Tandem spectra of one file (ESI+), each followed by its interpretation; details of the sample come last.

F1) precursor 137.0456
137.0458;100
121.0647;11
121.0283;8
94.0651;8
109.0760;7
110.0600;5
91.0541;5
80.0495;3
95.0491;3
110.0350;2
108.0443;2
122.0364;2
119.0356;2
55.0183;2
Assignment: Likely formula C5H4N4O ([M+H]+, ion C5H5N4O+). RT 0.5 min.

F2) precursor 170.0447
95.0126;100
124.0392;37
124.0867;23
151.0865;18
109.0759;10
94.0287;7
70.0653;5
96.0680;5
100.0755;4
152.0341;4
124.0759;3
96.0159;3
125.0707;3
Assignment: Tentatively N-(2-furoyl)glycine, O=C(O)CNC(=O)c1ccco1 (C7H7NO4, [M+H]+). A better scan would help confirm this. RT 0.5 min.
Candidates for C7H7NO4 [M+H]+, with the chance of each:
- N-(2-furoyl)glycine, O=C(O)CNC(=O)c1ccco1, p=55%
- other, p=45%
Peak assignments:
- 124.0392 C6H6NO2+ (CH2O2 lost)
- 95.0126 C5H3O2+ (C2H5NO2 lost)
- 94.0287 C5H4NO+ (C2H4O3 lost)
- 70.0653 C4H8N+ (C3O4 lost)

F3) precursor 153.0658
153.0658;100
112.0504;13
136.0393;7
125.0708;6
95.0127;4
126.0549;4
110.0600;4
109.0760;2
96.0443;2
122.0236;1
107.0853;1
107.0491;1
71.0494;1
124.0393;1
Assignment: The ion is C7H9N2O2+. RT 0.6 min.
Peak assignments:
- 153.0658 C7H9N2O2+ (precursor)
- 136.0393 C7H6NO2+ (NH3 lost)
- 126.0549 C6H8NO2+ (HCN lost)
- 125.0708 C6H9N2O+ (CO lost)
- 124.0393 C6H6NO2+ (CH3N lost)
- 122.0236 C6H4NO2+ (CH5N lost)
- 110.0600 C6H8NO+ (HNCO lost)
- 109.0760 C6H9N2+ (CO2 lost)
- 96.0443 C5H6NO+ (C2H3NO lost)
- 95.0127 C5H3O2+ (C2H6N2 lost)
- 71.0494 C4H7O+ (C3H2N2O lost)

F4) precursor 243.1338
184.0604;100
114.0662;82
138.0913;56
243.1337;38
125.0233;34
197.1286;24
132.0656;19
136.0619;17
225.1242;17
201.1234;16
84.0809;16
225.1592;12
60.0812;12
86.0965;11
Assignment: Likely formula C11H18N2O4 ([M+H]+, ion C11H19N2O4+). RT 0.6 min.
Candidates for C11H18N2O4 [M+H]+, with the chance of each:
- Naepl, CC(=O)NC(CCCCNC=CC=O)C(=O)O, p=43%
- other, p=57%
Peak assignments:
- 243.1337 C11H19N2O4+ (precursor)
- 225.1242 C11H17N2O3+ (H2O lost)
- 201.1234 C9H17N2O3+ (C2H2O lost)
- 197.1286 C10H17N2O2+ (CH2O2 lost)
- 184.0604 C8H10NO4+ (C3H9N lost)
- 138.0913 C8H12NO+
- 132.0656 C5H10NO3+
- 125.0233 C6H5O3+
- 86.0965 C5H12N+
- 84.0809 C5H10N+
- 60.0812 C3H10N+

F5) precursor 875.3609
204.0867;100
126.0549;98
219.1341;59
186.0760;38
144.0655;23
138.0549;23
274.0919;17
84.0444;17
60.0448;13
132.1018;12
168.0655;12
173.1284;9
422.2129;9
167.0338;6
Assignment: Ion formula probably C34H59N4O22+. RT 0.6 min.
Peak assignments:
- 274.0919 C11H16NO7+
- 219.1341 C9H19N2O4+
- 204.0867 C8H14NO5+
- 186.0760 C8H12NO4+
- 173.1284 C8H17N2O2+
- 168.0655 C8H10NO3+
- 167.0338 C8H7O4+
- 144.0655 C6H10NO3+
- 138.0549 C7H8NO2+
- 132.1018 C6H14NO2+
- 126.0549 C6H8NO2+
- 84.0444 C4H6NO+
- 60.0448 C2H6NO+

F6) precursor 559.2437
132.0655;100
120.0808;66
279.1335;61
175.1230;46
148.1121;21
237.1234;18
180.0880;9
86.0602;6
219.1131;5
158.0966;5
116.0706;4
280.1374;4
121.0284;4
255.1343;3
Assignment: By mass alone: 148.1121 C10H14N+, 132.0655 C5H10NO3+, 120.0808 C8H10N+, 86.0602 C4H8NO+. Commonly read as 120.0808 (phenylalanine immonium), though other structures fit. Ranked ion formulas (unconfirmed): C32H35N2O7+, score 0.27. RT 0.6 min.

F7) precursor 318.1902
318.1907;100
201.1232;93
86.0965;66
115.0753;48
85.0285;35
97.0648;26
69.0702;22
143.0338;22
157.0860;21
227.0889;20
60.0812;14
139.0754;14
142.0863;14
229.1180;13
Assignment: Likely formula C15H27NO6 ([M+H]+, ion C15H28NO6+). RT 0.6 min.
Peak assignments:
- 318.1907 C15H28NO6+ (precursor)
- 157.0860 C8H13O3+
- 143.0338 C6H7O4+
- 142.0863 C7H12NO2+
- 139.0754 C8H11O2+
- 115.0753 C6H11O2+
- 97.0648 C6H9O+
- 86.0965 C5H12N+
- 85.0285 C4H5O2+
- 69.0702 C5H9+
- 60.0812 C3H10N+

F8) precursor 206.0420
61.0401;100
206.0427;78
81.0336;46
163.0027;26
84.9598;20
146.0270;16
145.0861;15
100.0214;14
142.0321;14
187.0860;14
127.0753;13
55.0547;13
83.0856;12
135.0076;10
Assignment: Ion formula probably C8H9NNaO4+. This ion alone may not settle the call. RT 0.6 min.

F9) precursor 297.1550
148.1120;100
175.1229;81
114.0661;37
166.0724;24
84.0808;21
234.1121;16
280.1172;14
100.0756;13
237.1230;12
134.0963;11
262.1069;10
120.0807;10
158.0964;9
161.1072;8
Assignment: By mass alone: 161.1072 C10H13N2+, 134.0963 C9H12N+, 120.0807 C8H10N+, 114.0661 C4H8N3O+, 100.0756 C5H10NO+, 84.0808 C5H10N+. Commonly read as 84.0808 (lysine or pipecolate immonium), though other structures fit. Ranked ion formulas (unconfirmed): C13H21N4O4+, score 0.36. RT 0.6 min.

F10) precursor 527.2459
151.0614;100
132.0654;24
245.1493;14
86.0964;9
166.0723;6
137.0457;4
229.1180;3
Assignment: By mass alone: 166.0723 C6H8N5O+, 151.0614 C6H7N4O+, 132.0654 C5H10NO3+, 86.0964 C5H12N+. RT 0.5 min.

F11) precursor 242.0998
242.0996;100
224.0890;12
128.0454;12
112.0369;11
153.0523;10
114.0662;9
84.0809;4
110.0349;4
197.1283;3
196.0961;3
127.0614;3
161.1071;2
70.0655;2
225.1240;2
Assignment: Likely pantothenic acid, CC(C)(CO)C(O)C(=O)NCCC(=O)O or a close isomer (C9H17NO5, [M+Na]+). RT 0.5 min.
Candidates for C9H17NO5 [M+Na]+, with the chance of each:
- pantothenic acid, CC(C)(CO)C(O)C(=O)NCCC(=O)O, p=40%
- other, p=60%
Peak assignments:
- 242.0996 C9H17NNaO5+ (precursor)
- 224.0890 C9H15NNaO4+ (H2O lost)
- 153.0523 C6H10NaO3+ (C3H7NO2 lost)
- 112.0369 C3H7NNaO2+
- 84.0809 C5H10N+
- 70.0655 C4H8N+

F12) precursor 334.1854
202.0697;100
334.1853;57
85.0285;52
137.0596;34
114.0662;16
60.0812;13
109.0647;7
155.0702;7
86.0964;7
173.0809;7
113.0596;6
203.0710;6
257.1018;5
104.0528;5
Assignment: The ion is C15H28NO7+. RT 0.6 min.

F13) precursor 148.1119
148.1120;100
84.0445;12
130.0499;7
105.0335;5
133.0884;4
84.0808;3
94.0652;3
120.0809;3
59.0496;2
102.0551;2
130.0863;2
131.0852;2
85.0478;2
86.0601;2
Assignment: The ion is C10H14N+. Possibly formed in the source. RT 0.6 min.

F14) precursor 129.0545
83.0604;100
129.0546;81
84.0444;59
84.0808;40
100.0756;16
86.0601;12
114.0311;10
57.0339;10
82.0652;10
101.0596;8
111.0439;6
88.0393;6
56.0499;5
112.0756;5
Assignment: By mass alone: 111.0439 C6H7O2+, 101.0596 C5H9O2+, 88.0393 C3H6NO2+, 84.0444 C4H6NO+, 83.0604 C4H7N2+, 57.0339 C3H5O+, 56.0499 C3H6N+. Commonly read as 84.0444 (glutamate or glutamine fragment), though other structures fit. RT 0.5 min.

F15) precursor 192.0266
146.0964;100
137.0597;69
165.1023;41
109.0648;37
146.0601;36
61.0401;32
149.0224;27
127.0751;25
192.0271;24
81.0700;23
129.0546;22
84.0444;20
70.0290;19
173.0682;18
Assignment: The ion is C7H7NNaO4+. This ion alone may not settle the call. RT 0.6 min.

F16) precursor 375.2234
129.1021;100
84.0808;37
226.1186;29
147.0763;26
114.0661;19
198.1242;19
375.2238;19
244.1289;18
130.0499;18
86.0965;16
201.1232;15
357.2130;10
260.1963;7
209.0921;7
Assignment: [M+H]+ of C16H30N4O6; a weak lead is Leu-Lys-Asp, CC(C)CC(N)C(=O)NC(CCCCN)C(=O)NC(CC(=O)O)C(=O)O or something close to it. RT 0.5 min.
Peak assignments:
- 375.2238 C16H31N4O6+ (precursor)
- 357.2130 C16H29N4O5+ (H2O lost)
- 260.1963 C12H26N3O3+
- 244.1289 C10H18N3O4+
- 226.1186 C10H16N3O3+
- 201.1232 C9H17N2O3+
- 198.1242 C9H16N3O2+
- 147.0763 C5H11N2O3+
- 130.0499 C5H8NO3+
- 129.1021 C6H13N2O+
- 114.0661 C4H8N3O+
- 86.0965 C5H12N+
- 84.0808 C5H10N+

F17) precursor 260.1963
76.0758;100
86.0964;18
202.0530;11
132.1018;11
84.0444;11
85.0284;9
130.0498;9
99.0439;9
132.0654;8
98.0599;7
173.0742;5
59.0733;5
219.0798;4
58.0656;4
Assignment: Ion formula probably C12H26N3O3+. RT 0.7 min.
Peak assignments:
- 132.1018 C6H14NO2+
- 132.0654 C5H10NO3+
- 130.0498 C5H8NO3+
- 99.0439 C5H7O2+
- 98.0599 C5H8NO+
- 86.0964 C5H12N+
- 85.0284 C4H5O2+
- 84.0444 C4H6NO+
- 76.0758 C3H10NO+
- 58.0656 C3H8N+

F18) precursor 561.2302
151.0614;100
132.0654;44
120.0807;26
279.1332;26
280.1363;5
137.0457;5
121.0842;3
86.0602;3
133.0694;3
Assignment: By mass alone: 151.0614 C6H7N4O+, 132.0654 C5H10NO3+, 120.0807 C8H10N+. Commonly read as 120.0807 (phenylalanine immonium), though other structures fit. Ranked ion formulas (unconfirmed): C25H33N6O9+, score 0.09. RT 0.5 min.

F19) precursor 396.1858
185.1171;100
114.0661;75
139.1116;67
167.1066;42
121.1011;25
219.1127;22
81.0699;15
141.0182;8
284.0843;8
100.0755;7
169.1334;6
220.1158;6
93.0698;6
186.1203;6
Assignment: Likely formula C16H26O10 ([M+NH4]+, ion C16H30NO10+). RT 0.7 min.
Peak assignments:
- 185.1171 C10H17O3+
- 167.1066 C10H15O2+
- 141.0182 C6H5O4+
- 139.1116 C9H15O+
- 121.1011 C9H13+
- 93.0698 C7H9+
- 81.0699 C6H9+

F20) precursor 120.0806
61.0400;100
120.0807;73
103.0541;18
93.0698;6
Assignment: The ion is C8H10N+. Much of the strong signal is not assigned to this ion. RT 0.5 min.

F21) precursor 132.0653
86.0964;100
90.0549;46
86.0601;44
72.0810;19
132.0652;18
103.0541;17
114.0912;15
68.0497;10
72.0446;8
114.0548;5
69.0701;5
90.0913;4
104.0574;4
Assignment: Likely formula C5H9NO3 ([M+H]+, ion C5H10NO3+). RT 0.5 min.

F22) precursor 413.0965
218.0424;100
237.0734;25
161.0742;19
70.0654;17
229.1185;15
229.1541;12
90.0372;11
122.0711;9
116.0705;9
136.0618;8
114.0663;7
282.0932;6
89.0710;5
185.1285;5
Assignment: Ion formula probably C18H18N2NaO8+. This ion alone may not settle the call. RT 0.7 min.
Peak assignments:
- 237.0734 C10H14NaO5+
- 218.0424 C9H9NNaO4+
- 116.0705 C5H10NO2+
- 89.0710 C3H9N2O+
- 70.0654 C4H8N+

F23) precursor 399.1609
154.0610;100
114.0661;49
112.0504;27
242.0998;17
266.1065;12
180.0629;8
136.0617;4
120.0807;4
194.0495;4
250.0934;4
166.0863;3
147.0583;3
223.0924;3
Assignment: By mass alone: 154.0610 C6H8N3O2+, 114.0661 C4H8N3O+, 112.0504 C4H6N3O+. RT 0.5 min.

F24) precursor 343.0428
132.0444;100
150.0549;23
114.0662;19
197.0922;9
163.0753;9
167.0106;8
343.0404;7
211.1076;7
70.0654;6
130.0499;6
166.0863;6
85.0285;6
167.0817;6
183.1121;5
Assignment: By mass alone: 167.0817 C8H11N2O2+, 130.0499 C5H8NO3+, 114.0662 C4H8N3O+, 85.0285 C4H5O2+, 70.0654 C4H8N+. RT 0.6 min.

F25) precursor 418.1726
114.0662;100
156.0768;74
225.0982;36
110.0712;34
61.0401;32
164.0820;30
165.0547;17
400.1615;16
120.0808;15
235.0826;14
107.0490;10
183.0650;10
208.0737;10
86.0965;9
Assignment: [M+H]+ of C19H23N5O6; a weak lead is NC(CC(=O)O)C(=O)NC(Cc1cnc[nH]1)C(=O)NC(Cc1ccccc1)C(=O)O or something close to it. RT 0.6 min.
Candidates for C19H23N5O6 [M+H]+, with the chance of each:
- NC(CC(=O)O)C(=O)NC(Cc1cnc[nH]1)C(=O)NC(Cc1ccccc1)C(=O)O, p=26%
- other, p=74%
Peak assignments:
- 400.1615 C19H22N5O5+ (H2O lost)
- 235.0826 C10H11N4O3+
- 225.0982 C9H13N4O3+
- 183.0650 C9H11O4+
- 165.0547 C9H9O3+
- 164.0820 C8H10N3O+
- 156.0768 C6H10N3O2+
- 120.0808 C8H10N+
- 114.0662 C4H8N3O+
- 110.0712 C5H8N3+
- 107.0490 C7H7O+
- 86.0965 C5H12N+

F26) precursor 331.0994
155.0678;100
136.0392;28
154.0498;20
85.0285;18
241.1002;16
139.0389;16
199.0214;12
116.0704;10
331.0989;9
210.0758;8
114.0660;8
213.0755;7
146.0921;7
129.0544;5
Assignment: Ion formula probably C12H20NaO9+. RT 0.7 min.
Peak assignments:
- 331.0989 C12H20NaO9+ (precursor)
- 213.0755 C10H13O5+
- 199.0214 C6H8NaO6+
- 155.0678 C6H12NaO3+
- 139.0389 C7H7O3+
- 129.0544 C6H9O3+
- 85.0285 C4H5O2+

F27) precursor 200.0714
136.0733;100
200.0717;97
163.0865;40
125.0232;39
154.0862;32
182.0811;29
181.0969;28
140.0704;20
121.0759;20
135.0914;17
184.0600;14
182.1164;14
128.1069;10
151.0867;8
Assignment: Ion formula probably C7H15NNaO2S+. This ion alone may not settle the call. RT 0.5 min.

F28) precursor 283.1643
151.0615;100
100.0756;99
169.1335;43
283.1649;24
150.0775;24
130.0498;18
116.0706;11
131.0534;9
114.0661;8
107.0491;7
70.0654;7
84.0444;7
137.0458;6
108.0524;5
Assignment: Ion formula probably C14H23N2O4+. This ion alone may not settle the call. RT 0.5 min.
Peak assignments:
- 283.1649 C14H23N2O4+ (precursor)
- 169.1335 C9H17N2O+
- 130.0498 C5H8NO3+
- 116.0706 C5H10NO2+
- 107.0491 C7H7O+
- 100.0756 C5H10NO+
- 84.0444 C4H6NO+
- 70.0654 C4H8N+

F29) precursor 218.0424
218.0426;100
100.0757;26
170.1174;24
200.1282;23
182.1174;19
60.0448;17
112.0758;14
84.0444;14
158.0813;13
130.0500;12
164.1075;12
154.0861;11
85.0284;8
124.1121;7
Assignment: The ion is C9H9NNaO4+. This ion alone may not settle the call. RT 0.6 min.

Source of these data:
Species: Homo sapiens
Acquired on: Q Exactive
Preparation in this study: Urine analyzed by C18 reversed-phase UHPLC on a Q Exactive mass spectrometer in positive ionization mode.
Material: urine
Method: C18 RP-UHPLC positive mode, Q Exactive
Clinical group: healthy
Study: SEED Grants - - Urine
Tags: GNPS, Urine, SEED Grants, Metabolomics
